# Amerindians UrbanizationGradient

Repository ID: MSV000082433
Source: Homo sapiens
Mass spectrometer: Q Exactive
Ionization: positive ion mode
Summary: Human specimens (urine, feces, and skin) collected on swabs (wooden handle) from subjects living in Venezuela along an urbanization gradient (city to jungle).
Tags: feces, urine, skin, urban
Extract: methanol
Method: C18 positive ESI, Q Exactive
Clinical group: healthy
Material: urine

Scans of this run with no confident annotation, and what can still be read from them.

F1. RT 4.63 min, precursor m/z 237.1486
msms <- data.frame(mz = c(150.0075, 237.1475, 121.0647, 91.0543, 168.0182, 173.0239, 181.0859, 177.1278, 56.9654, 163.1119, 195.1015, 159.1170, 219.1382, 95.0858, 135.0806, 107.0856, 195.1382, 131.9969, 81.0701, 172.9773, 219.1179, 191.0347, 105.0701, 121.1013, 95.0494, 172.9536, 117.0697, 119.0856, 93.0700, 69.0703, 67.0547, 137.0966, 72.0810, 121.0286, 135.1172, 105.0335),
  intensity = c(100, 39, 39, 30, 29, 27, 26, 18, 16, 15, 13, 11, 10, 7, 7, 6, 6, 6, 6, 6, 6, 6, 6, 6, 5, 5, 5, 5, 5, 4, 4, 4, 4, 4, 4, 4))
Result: Neutral losses: C3H6 to 195.1015, C4H8 to 181.0859, C2H4O2 to 177.1278. Composition C14H21O3+; not identified further. This scan alone may not settle the call.

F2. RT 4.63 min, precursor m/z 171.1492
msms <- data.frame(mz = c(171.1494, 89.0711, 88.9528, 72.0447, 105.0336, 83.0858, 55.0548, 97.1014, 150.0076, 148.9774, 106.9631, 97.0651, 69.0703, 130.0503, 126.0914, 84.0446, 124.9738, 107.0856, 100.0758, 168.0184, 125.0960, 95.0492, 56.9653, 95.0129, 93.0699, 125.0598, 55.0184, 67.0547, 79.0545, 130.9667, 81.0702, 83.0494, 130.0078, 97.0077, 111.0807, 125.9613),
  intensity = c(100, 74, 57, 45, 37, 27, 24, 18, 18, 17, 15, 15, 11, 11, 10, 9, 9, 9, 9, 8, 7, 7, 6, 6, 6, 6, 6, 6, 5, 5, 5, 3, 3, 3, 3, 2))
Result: Neutral losses: C2H7N to 126.0914. Ion C9H19N2O+, likely [M+H]+ of C9H18N2O; structure open. Estimated probability 0.88.

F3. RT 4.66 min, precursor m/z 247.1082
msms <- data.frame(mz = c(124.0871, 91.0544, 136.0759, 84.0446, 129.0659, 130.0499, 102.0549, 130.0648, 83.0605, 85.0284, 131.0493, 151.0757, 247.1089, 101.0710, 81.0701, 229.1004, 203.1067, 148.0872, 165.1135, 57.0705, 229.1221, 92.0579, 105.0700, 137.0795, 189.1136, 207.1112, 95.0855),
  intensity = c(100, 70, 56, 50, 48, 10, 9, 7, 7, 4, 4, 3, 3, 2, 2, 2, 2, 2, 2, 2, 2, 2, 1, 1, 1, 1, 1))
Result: [M+H]+ of C13H14N2O3, probably Antineoplaston A10, O=C1CCC(NC(=O)Cc2ccccc2)C(=O)N1. Likely class: Carboxylic acids and derivatives. Estimated probability 0.78.
Possible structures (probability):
- 0.78 Antineoplaston A10, O=C1CCC(NC(=O)Cc2ccccc2)C(=O)N1 as [M+H]+
- 0.14 Phenylacetylglutamine, NC(=O)CCC(NC(=O)Cc1ccccc1)C(=O)O as [M+H-H2O]+
- 0.08 none of these

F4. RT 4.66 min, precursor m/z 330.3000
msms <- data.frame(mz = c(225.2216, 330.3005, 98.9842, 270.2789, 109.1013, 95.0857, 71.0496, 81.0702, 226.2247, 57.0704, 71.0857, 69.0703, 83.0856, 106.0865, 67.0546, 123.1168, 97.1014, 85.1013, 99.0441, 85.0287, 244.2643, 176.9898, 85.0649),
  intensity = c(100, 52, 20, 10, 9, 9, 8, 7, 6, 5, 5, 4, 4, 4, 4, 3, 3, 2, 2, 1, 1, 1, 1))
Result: Neutral losses: C2H4O2 to 270.2789. Best ion formula, uncertain: C19H40NO3+. Estimated probability 0.59.

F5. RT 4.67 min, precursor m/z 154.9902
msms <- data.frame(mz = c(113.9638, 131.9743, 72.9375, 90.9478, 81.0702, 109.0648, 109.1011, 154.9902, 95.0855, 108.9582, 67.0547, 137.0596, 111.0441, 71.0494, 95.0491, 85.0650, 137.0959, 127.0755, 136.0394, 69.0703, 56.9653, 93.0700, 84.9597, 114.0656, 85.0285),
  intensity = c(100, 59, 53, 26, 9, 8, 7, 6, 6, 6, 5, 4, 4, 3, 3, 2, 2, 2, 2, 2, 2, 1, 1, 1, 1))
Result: Reads as inorganic or metal-containing ion. Estimated probability 0.80.

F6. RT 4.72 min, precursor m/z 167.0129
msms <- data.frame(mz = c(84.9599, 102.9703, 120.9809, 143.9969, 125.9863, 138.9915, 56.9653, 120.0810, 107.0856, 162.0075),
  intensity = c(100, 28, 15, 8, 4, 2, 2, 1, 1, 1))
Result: Reads as inorganic or metal-containing ion. Estimated probability 0.80.

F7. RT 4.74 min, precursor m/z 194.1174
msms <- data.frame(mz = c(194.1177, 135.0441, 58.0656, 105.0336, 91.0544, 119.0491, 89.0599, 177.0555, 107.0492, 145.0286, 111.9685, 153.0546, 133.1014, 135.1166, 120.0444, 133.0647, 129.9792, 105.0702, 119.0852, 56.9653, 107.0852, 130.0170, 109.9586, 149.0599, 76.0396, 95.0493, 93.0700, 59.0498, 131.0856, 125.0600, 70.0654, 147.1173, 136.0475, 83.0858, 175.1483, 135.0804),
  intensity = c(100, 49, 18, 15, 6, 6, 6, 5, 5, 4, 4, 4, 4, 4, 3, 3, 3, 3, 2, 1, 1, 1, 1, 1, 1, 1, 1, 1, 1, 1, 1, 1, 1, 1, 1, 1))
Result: Neutral losses: C3H9N to 135.0441. Best ion formula, uncertain: C11H16NO2+. Estimated probability 0.57.

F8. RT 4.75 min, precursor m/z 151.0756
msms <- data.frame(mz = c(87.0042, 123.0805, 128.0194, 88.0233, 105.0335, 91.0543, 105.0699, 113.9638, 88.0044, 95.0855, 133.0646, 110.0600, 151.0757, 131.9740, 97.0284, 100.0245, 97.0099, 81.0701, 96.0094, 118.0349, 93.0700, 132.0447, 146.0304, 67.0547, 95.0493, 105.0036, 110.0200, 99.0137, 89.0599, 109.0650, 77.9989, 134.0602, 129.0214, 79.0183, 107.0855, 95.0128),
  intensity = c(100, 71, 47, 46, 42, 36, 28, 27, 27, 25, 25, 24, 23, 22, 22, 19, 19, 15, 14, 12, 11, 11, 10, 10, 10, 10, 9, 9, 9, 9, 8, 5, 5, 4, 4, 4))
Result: Neutral losses: CO to 123.0805, CH2O2 to 105.0699, C2H6O to 105.0335, C2H4O2 to 91.0543. Composition C9H11O2+; not identified further. Possibly formed in the source.
